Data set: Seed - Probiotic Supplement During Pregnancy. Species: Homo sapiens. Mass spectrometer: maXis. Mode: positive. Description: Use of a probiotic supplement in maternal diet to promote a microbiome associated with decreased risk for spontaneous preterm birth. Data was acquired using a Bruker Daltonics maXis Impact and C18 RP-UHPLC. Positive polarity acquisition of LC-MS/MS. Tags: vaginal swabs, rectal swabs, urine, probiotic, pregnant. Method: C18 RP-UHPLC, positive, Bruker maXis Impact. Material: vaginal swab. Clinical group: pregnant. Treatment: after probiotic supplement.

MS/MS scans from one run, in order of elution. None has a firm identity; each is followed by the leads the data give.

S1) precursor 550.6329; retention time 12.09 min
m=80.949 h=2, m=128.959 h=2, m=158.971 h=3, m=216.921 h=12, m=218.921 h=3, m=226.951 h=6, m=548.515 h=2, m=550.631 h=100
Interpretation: Reads as inorganic or metal-containing ion.

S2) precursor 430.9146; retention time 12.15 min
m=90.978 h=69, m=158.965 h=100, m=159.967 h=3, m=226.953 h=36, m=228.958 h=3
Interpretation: Reads as inorganic or metal-containing ion.

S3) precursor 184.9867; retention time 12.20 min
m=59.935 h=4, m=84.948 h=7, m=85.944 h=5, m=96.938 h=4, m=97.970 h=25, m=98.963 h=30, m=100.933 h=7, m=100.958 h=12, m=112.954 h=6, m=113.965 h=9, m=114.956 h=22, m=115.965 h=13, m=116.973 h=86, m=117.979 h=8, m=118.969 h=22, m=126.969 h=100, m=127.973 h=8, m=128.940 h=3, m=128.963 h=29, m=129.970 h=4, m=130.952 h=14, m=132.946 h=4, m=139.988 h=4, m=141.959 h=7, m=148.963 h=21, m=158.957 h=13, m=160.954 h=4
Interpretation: Reads as inorganic or metal-containing ion.

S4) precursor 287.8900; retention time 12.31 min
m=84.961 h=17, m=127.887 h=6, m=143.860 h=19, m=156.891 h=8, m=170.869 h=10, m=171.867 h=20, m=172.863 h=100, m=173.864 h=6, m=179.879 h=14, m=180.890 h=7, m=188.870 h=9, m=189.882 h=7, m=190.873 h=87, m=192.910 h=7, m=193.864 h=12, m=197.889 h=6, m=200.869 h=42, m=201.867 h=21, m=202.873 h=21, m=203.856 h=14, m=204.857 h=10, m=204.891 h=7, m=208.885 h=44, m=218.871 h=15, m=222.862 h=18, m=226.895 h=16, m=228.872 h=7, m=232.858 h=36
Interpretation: Reads as inorganic or metal-containing ion.

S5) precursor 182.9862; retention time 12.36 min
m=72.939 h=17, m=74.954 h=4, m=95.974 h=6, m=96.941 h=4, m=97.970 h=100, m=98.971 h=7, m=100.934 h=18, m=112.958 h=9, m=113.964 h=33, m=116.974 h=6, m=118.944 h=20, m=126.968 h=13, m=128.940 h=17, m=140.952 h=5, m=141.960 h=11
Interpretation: Reads as inorganic or metal-containing ion.
